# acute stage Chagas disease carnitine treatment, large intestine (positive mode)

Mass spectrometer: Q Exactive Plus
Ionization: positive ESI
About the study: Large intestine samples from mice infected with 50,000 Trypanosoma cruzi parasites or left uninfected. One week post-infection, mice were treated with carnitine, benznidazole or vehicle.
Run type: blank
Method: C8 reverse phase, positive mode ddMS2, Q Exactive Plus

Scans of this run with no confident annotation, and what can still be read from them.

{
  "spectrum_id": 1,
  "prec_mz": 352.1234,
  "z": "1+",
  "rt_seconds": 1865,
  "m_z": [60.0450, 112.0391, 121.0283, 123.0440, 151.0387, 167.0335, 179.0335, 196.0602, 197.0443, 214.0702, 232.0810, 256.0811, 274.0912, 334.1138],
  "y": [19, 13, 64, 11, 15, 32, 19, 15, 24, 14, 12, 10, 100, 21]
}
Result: Ion C13H22NO10+, likely [M+H]+ of C13H21NO10; structure open. Class: Organooxygen compounds.
Peaks:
60.0450 = C2H6NO+
112.0391 = C5H6NO2+
121.0283 = C7H5O2+
123.0440 = C7H7O2+
151.0387 = C8H7O3+
167.0335 = C8H7O4+
179.0335 = C9H7O4+
214.0702 = C9H12NO5+
232.0810 = C9H14NO6+
256.0811 = C11H14NO6+
334.1138 = C13H20NO9+
Possible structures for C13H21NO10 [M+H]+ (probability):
N-Acetyl-9-O-acetylneuraminic acid, CC(=O)NC1C(O)CC(O)(C(=O)O)OC1C(O)C(O)COC(C)=O 28%
CC(=O)NC1C(OC(C)=O)CC(O)(C(=O)O)OC1C(O)C(O)CO 12%
7-O-Acetyl-N-acetylneuraminic acid, CC(=O)NC1C(O)CC(O)(C(=O)O)OC1C(OC(C)=O)C(O)CO 7%
CC(=O)NC1C(O)CC(OC(C)=O)(C(=O)O)OC1C(O)C(O)CO 4%
CC(=O)N(C(C)=O)C1C(O)CC(O)(C(=O)O)OC1C(O)C(O)CO 3%
other 46%

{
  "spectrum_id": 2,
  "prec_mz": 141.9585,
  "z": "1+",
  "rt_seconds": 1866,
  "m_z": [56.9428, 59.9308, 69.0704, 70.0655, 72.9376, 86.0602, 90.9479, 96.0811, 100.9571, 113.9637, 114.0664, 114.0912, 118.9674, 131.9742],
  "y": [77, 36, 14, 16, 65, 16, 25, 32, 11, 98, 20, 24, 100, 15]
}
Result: Reads as inorganic or metal-containing ion.

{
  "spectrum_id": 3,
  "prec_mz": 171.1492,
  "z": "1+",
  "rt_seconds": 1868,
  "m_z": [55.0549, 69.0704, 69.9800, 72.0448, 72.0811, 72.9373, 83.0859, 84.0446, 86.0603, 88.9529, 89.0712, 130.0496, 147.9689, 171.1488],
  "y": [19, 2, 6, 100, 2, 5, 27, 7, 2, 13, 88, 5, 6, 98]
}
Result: Tentatively 3-Cyclohexyl-1,1-dimethylurea, CN(C)C(=O)NC1CCCCC1 (C9H18N2O, [M+H]+).
Peaks:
55.0549 = C4H7+
72.0448 = C3H6NO+
83.0859 = C6H11+
84.0446 = C4H6NO+
89.0712 = C3H9N2O+
171.1488 = precursor
Possible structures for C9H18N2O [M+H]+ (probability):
3-Cyclohexyl-1,1-dimethylurea, CN(C)C(=O)NC1CCCCC1 55%
other 45%

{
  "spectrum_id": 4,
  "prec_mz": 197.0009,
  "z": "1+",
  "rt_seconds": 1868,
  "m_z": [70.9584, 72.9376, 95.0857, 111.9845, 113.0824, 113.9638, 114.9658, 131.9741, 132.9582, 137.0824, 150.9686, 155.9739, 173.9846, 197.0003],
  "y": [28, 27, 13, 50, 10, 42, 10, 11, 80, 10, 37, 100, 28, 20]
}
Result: Reads as inorganic or metal-containing ion.

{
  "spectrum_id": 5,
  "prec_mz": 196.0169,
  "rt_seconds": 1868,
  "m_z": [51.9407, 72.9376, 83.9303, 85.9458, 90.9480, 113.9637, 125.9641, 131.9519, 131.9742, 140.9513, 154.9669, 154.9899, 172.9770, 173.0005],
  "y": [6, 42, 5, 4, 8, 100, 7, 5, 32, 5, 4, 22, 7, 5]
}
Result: Reads as inorganic or metal-containing ion.

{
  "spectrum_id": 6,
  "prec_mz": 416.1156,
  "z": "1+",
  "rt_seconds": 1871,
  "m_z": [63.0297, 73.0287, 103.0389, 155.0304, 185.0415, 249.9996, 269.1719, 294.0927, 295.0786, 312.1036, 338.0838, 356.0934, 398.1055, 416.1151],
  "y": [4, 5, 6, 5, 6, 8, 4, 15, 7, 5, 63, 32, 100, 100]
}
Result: Ion C15H23NNaO11+, likely [M+Na]+ of C15H23NO11; structure open.
Peaks:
73.0287 = C3H5O2+
103.0389 = C4H7O3+
185.0415 = C6H10NaO5+
295.0786 = C12H16NaO7+
338.0838 = C13H17NNaO8+
398.1055 = C15H21NNaO10+
416.1151 = precursor
Possible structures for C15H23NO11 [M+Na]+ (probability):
CC(=O)NC1C(O)CC(O)(C(=O)O)OC1C(OC(C)=O)C(O)COC(C)=O 13%
CC(=O)NC1C(O)CC(O)(C(=O)O)OC1C(O)C(COC(C)=O)OC(C)=O 8%
CC(=O)NC(C(O)CC(=O)C(=O)O)C(O)C(OC(C)=O)C(O)COC(C)=O 4%
CC(=O)NC1C(OC(C)=O)CC(O)(C(=O)O)OC1C(O)C(O)COC(C)=O (in silico) 3%
other 72%

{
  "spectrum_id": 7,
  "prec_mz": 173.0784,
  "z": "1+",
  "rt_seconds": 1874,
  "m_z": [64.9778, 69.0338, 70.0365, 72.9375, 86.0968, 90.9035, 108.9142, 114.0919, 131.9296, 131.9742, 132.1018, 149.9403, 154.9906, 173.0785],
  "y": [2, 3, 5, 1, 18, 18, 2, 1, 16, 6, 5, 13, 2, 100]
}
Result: No annotation.

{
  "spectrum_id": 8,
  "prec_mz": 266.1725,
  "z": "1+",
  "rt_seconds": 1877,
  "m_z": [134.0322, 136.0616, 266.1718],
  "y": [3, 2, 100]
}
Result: Composition C13H25NNaO3+; not identified further. This ion alone may not settle the call.

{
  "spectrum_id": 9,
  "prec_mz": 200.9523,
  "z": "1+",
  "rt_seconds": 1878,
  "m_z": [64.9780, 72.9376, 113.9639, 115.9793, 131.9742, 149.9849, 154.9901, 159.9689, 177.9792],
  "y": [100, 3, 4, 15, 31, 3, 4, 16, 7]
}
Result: Reads as inorganic or metal-containing ion.

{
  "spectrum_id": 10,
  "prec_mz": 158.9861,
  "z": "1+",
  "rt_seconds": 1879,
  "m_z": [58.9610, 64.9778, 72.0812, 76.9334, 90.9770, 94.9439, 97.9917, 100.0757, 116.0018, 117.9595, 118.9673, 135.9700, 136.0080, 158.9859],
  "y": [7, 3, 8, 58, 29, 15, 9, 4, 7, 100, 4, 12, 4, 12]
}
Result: Reads as inorganic or metal-containing ion. A better scan would help confirm this.

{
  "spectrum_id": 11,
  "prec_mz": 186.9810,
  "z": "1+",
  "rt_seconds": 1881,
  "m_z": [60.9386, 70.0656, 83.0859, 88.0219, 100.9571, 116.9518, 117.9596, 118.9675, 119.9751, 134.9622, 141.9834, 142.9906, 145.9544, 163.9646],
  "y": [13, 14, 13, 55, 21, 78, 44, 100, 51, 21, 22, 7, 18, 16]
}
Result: Reads as inorganic or metal-containing ion.

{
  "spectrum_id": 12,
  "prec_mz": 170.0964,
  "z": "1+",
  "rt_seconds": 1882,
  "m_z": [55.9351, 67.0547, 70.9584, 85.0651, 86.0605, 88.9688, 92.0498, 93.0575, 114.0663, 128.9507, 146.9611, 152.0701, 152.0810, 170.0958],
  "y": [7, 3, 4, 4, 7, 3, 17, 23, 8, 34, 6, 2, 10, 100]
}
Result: Composition C12H12N+; not identified further.

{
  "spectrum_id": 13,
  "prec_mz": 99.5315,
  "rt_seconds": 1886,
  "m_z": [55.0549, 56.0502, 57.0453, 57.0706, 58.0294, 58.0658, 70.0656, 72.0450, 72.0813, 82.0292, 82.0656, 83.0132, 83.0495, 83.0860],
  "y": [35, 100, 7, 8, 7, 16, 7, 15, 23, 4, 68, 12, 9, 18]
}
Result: Unknown.

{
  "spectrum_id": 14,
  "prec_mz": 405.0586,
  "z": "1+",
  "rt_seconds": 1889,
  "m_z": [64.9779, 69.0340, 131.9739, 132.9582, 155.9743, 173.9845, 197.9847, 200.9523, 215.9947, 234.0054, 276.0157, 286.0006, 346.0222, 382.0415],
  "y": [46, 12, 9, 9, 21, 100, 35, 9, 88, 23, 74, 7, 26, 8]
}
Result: Losses from the precursor: C5H7NO3 to 276.0157. Low-mass fragments fit 69.0340 C4H5O+.

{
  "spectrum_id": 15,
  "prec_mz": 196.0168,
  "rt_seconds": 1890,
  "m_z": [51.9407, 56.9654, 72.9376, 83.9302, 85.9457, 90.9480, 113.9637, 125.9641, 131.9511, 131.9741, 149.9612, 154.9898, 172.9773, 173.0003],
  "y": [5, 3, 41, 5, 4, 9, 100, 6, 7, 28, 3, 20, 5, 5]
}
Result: Reads as inorganic or metal-containing ion.

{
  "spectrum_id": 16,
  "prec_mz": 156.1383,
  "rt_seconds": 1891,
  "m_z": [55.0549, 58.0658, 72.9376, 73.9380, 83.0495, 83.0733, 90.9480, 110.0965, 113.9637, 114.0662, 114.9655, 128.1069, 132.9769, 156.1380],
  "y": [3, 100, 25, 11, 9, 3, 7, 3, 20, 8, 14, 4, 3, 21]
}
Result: Likely Triacetonamine, CC1(C)CC(=O)CC(C)(C)N1 (C9H17NO, [M+H]+). Class: Piperidines.
Peaks:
58.0658 = C3H8N+
83.0495 = C5H7O+
128.1069 = C7H14NO+
156.1380 = precursor
Possible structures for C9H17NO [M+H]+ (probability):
Triacetonamine, CC1(C)CC(=O)CC(C)(C)N1 88%
other 12%

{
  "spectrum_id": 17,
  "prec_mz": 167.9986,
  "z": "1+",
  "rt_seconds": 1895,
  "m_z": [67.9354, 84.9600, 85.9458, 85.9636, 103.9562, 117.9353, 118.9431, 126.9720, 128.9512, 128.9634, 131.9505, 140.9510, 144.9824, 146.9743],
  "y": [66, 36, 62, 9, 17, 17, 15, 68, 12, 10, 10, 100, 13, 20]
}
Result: Reads as inorganic or metal-containing ion.

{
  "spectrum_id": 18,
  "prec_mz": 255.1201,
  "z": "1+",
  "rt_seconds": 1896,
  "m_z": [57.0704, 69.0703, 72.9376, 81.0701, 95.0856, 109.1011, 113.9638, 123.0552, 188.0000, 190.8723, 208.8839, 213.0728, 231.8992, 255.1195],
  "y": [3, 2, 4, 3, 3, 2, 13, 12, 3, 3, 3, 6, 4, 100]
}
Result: Losses from the precursor: C3H6 to 213.0728. Low-mass fragments fit 123.0552 C6H7N2O+, 109.1011 C8H13+, 95.0856 C7H11+, 81.0701 C6H9+, 69.0703 C5H9+, 57.0704 C4H9+.

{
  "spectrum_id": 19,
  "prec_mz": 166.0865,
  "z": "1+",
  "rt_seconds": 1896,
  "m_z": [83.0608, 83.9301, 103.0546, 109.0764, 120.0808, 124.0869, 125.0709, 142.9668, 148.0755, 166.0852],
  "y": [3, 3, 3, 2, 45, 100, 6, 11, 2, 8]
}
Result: Composition C9H12NO2+; not identified further.

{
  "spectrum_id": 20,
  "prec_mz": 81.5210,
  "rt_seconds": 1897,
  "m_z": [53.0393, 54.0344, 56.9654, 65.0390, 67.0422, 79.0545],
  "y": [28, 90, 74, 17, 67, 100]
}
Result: Unassigned.

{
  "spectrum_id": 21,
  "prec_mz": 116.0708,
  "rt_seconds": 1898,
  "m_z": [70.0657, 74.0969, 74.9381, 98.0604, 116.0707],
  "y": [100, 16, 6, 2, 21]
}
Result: Likely Proline, O=C(O)C1CCCN1 or a close isomer (C5H9NO2, [M+H]+). Class: Carboxylic acids and derivatives.
Peaks:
70.0657 = C4H8N+
116.0707 = precursor
Possible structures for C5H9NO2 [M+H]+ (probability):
Proline, O=C(O)C1CCCN1 40%
2-(prop-1-enylamino)acetic acid, CC=CNCC(=O)O 3%
other 57%

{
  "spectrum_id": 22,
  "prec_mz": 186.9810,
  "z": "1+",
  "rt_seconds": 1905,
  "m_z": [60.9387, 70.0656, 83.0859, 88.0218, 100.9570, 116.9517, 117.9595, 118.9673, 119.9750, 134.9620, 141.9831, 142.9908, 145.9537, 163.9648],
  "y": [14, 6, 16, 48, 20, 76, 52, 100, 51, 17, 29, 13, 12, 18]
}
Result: Reads as inorganic or metal-containing ion.

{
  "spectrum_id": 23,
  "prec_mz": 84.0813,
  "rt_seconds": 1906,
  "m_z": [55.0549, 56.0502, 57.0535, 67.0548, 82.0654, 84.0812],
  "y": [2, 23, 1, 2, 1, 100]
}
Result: Losses from the precursor: C2H4 to 56.0502. Low-mass fragments fit 67.0548 C5H7+.

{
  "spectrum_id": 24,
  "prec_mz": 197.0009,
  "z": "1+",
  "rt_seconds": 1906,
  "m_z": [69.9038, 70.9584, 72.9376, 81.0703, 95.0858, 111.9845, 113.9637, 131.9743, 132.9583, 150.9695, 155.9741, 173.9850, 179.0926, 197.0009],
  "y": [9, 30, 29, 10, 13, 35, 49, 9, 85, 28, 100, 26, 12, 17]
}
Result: Reads as inorganic or metal-containing ion.

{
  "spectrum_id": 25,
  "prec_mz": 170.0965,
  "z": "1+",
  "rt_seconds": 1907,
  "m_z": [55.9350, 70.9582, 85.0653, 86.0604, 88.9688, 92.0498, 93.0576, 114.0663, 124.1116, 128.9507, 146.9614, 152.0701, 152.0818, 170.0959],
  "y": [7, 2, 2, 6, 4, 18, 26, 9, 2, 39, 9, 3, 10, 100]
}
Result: Tentative composition C12H12N+. This spectrum alone may not be enough to confirm it.

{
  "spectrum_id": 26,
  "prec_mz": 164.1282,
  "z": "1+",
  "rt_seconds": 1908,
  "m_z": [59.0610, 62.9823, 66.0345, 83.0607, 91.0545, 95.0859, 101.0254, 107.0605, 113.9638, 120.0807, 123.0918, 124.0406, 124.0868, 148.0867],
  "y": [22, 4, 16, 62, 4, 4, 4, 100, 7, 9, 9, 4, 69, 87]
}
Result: No confident match or formula.

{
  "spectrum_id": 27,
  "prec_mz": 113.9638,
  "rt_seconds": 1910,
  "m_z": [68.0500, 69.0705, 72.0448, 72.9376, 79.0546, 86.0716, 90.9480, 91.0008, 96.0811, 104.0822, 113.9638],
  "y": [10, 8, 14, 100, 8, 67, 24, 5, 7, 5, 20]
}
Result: Reads as iron adduct ion (FeC2H4NO+).

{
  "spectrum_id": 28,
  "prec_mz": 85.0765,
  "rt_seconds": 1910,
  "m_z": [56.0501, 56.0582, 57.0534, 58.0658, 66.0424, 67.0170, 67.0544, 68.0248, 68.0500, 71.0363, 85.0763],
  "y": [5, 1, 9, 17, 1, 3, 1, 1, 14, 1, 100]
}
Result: Losses from the precursor: NH3 to 68.0500, HCN to 58.0658. Low-mass fragments fit 68.0500 C4H6N+.

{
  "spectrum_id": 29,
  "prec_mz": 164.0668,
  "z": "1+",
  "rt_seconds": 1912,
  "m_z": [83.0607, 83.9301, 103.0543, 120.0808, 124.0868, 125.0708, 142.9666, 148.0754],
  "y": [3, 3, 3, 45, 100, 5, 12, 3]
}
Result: Unassigned.
